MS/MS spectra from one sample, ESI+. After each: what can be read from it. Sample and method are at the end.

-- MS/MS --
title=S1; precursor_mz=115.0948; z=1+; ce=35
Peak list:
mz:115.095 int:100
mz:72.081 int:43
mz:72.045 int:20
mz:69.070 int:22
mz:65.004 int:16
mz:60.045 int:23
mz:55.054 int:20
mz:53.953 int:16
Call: Likely formula C6H11NO ([M+H]+, ion C6H12NO+). What was isolated is the M+1 isotope of that ion. Eluted at 6.7 min.

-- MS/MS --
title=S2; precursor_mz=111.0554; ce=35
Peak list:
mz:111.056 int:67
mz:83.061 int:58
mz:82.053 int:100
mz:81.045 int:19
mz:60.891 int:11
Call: [M+H]+ of C5H6N2O, probably Imidazole-4-acetaldehyde, O=CCc1c[nH]cn1. Likely class: Azoles. Eluted at 6.7 min.
Possible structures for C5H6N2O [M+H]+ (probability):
  Imidazole-4-acetaldehyde, O=CCc1c[nH]cn1 (82%)
  none of these (18%)
Peak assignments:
  81.045: C4H5N2+ (loss of CH2O)
  83.061: C4H7N2+ (loss of CO)
  111.056: precursor

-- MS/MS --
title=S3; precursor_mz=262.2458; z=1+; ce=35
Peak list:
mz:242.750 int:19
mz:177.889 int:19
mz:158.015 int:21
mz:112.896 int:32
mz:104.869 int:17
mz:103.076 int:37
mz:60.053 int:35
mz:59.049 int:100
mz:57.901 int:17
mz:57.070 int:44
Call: Tentatively 1-[2-(2-methoxyethoxy)ethoxy]decane, CCCCCCCCCCOCCOCCOC or a related isomer (C15H32O3, [M+H]+). Likely class: Organooxygen compounds. What was isolated is the M+1 isotope of that ion. Eluted at 6.7 min.

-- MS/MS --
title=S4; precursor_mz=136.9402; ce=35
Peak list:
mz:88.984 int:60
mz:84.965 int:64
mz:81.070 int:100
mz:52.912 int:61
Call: Reads as inorganic or metal-containing ion. Eluted at 6.7 min.

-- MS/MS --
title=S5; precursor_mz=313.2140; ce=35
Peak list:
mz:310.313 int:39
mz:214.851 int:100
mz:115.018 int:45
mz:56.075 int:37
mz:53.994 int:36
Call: The ion is C16H34KO3+. Another ion of the same compound would help confirm this. Much of the strong signal is not assigned to this ion. Eluted at 6.7 min.

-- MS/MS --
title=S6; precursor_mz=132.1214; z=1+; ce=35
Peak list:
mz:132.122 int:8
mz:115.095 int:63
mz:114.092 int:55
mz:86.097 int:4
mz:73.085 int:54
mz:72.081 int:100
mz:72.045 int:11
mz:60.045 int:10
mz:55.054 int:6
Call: C6H14N2O, seen as [M+H]+; assigned to N-acetylputrescine, CC(=O)NCCCCN. Likely class: Carboximidic acids and derivatives. What was isolated is the M+1 isotope of that ion. Eluted at 6.8 min.

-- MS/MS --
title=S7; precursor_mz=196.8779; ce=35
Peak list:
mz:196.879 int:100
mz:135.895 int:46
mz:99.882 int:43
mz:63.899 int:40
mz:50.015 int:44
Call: Reads as inorganic or metal-containing ion. Eluted at 6.8 min.

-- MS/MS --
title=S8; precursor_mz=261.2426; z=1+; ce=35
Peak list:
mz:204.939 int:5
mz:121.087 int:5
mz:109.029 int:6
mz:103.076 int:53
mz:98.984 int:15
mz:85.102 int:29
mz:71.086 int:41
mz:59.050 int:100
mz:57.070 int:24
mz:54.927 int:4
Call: Tentatively 1-[2-(2-methoxyethoxy)ethoxy]decane, CCCCCCCCCCOCCOCCOC or a related isomer (C15H32O3, [M+H]+). Likely class: Organooxygen compounds. Eluted at 6.7 min.
Possible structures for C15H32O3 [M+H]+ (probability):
  1-[2-(2-methoxyethoxy)ethoxy]decane, CCCCCCCCCCOCCOCCOC (62%)
  none of these (38%)
Peak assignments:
  57.070: C4H9+
  59.050: C3H7O+
  71.086: C5H11+
  85.102: C6H13+
  103.076: C5H11O2+
  121.087: C5H13O3+

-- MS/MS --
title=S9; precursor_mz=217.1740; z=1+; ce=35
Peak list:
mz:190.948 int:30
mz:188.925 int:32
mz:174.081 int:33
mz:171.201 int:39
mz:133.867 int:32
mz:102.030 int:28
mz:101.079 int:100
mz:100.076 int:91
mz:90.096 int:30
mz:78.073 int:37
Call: The ion is C10H22N3O2+. What was isolated is the M+1 isotope of that ion. Eluted at 6.7 min.

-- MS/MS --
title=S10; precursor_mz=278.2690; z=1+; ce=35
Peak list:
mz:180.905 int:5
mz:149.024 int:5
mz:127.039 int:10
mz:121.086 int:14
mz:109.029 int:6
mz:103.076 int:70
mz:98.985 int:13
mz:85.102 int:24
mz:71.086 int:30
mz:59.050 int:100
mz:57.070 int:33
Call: Tentatively 1-[2-(2-methoxyethoxy)ethoxy]decane, CCCCCCCCCCOCCOCCOC or a related isomer (C15H32O3, [M+NH4]+). Likely class: Organooxygen compounds. Eluted at 6.7 min.
Possible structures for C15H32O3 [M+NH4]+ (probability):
  1-[2-(2-methoxyethoxy)ethoxy]decane, CCCCCCCCCCOCCOCCOC (51%)
  2-(1-decoxypropan-2-yloxy)ethanol, CCCCCCCCCCOCC(C)OCCO (4%)
  none of these (45%)
Peak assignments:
  57.070: C4H9+
  59.050: C3H7O+
  71.086: C5H11+
  85.102: C6H13+
  103.076: C5H11O2+
  121.086: C5H13O3+

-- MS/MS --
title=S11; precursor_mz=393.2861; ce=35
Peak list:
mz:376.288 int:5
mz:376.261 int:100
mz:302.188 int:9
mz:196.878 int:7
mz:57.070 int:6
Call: Tentatively CC(C)(C)C(=O)Nc1cc(NC(=O)C(C)(C)C)cc(NC(=O)C(C)(C)C)c1 or a related isomer (C21H33N3O3, [M+NH4]+). Likely class: Benzene and substituted derivatives. Eluted at 6.7 min.
Possible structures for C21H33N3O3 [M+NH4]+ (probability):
  CC(C)(C)C(=O)Nc1cc(NC(=O)C(C)(C)C)cc(NC(=O)C(C)(C)C)c1 (36%)
  none of these (64%)
Peak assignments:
  57.070: C4H9+
  376.261: C21H34N3O3+ (loss of NH3)

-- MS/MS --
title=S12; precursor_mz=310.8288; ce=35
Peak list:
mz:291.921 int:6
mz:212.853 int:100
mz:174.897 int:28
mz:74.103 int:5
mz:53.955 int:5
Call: Reads as inorganic or metal-containing ion. Eluted at 6.7 min.

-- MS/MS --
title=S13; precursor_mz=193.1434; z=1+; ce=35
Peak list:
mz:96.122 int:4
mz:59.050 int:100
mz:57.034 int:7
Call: Likely formula C9H20O4 ([M+H]+, ion C9H21O4+). Eluted at 6.7 min.
Possible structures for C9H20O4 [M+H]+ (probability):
  2-[2-(2-hydroxypropoxy)propoxy]propan-1-ol, CC(O)COC(C)COC(C)CO (30%)
  CC(CO)OCCCOCCCO (in silico) (4%)
  none of these (66%)
Peak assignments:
  57.034: C3H5O+
  59.050: C3H7O+

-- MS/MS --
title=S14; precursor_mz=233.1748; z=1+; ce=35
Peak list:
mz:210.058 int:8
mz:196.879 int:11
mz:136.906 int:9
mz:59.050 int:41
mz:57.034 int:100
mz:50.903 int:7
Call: Tentative composition C12H25O4+. Eluted at 6.7 min.
Peak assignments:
  57.034: C3H5O+
  59.050: C3H7O+

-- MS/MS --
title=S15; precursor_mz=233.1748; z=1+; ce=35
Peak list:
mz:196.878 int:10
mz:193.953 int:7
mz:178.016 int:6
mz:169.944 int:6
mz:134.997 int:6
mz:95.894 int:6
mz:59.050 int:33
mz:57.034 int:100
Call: Likely formula C12H24O4 ([M+H]+, ion C12H25O4+). This scan alone may not settle the call. Eluted at 6.7 min.
Peak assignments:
  57.034: C3H5O+
  59.050: C3H7O+

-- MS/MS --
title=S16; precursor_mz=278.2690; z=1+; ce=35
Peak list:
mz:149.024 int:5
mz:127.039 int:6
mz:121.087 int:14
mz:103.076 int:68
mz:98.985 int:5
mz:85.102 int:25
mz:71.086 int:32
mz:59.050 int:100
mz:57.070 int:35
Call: Tentatively 1-[2-(2-methoxyethoxy)ethoxy]decane, CCCCCCCCCCOCCOCCOC or a related isomer (C15H32O3, [M+NH4]+). Likely class: Organooxygen compounds. Eluted at 6.7 min.
Possible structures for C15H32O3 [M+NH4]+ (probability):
  1-[2-(2-methoxyethoxy)ethoxy]decane, CCCCCCCCCCOCCOCCOC (52%)
  2-(1-decoxypropan-2-yloxy)ethanol, CCCCCCCCCCOCC(C)OCCO (4%)
  none of these (44%)
Peak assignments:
  57.070: C4H9+
  59.050: C3H7O+
  71.086: C5H11+
  85.102: C6H13+
  103.076: C5H11O2+
  121.087: C5H13O3+

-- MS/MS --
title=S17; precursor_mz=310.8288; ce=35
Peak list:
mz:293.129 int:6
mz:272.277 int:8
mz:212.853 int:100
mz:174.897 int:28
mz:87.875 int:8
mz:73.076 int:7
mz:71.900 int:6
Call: Reads as inorganic or metal-containing ion. Eluted at 6.8 min.

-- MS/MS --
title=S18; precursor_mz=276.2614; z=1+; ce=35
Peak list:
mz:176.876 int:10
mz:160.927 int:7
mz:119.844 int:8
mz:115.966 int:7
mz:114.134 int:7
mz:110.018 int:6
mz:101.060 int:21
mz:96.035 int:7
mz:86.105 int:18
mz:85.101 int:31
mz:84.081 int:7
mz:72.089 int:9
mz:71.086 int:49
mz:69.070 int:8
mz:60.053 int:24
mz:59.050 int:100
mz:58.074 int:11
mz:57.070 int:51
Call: Likely formula C16H34O3 ([M+H]+, ion C16H35O3+). What was isolated is the M+1 isotope of that ion. Eluted at 6.7 min.

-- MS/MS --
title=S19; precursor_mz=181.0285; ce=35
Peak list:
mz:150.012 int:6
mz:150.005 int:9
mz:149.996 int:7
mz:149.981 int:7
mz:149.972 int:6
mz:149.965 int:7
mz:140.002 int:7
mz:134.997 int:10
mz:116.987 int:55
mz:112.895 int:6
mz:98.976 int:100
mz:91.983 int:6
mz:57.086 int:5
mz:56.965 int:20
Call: Reads as inorganic or metal-containing ion. Eluted at 6.6 min.

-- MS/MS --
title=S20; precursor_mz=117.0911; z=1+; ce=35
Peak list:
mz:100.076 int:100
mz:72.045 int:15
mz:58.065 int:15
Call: Likely formula C6H12O2 ([M+H]+, ion C6H13O2+). Much of the strong signal is not assigned to this ion. The spectrum may be mixed. Eluted at 6.7 min.

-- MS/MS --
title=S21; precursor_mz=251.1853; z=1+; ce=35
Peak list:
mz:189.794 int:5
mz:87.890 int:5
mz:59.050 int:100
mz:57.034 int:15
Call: [M+H]+ of C12H26O5, probably Tetrapropylene glycol, CC(O)COC(C)COC(C)COC(C)CO. Likely class: Organooxygen compounds. Eluted at 6.7 min.
Possible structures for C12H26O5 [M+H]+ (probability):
  Tetrapropylene glycol, CC(O)COC(C)COC(C)COC(C)CO (70%)
  CC(O)COC(C)COCC(C)OCC(C)O (5%)
  none of these (25%)
Peak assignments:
  57.034: C3H5O+
  59.050: C3H7O+

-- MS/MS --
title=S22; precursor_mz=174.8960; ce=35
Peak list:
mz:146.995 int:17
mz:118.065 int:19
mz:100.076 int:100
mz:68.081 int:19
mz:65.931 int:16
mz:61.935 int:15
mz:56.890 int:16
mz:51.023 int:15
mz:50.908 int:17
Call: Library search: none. No formula scored well. Eluted at 6.7 min.

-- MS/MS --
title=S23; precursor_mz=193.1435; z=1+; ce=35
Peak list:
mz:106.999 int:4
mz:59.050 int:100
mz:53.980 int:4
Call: Likely formula C9H20O4 ([M+H]+, ion C9H21O4+). Eluted at 6.6 min.
Peak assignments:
  59.050: C3H7O+

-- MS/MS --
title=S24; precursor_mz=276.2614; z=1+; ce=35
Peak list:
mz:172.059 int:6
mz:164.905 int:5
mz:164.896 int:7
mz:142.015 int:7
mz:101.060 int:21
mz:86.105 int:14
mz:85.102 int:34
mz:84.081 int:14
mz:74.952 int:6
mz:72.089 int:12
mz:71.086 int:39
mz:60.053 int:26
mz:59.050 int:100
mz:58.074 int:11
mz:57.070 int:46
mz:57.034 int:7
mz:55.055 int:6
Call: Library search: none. No formula scored well. Eluted at 6.7 min.

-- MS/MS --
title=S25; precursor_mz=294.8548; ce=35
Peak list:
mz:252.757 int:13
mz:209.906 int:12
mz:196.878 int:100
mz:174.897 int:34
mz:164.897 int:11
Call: Reads as inorganic or metal-containing ion. Eluted at 6.7 min.

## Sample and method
Organism or sample type: Vibrio cholerae
Acquired on: Thermo Fusion Orbitrap
Strain: N16961 background
Material: bacterial cells
Method: hilic pos
Run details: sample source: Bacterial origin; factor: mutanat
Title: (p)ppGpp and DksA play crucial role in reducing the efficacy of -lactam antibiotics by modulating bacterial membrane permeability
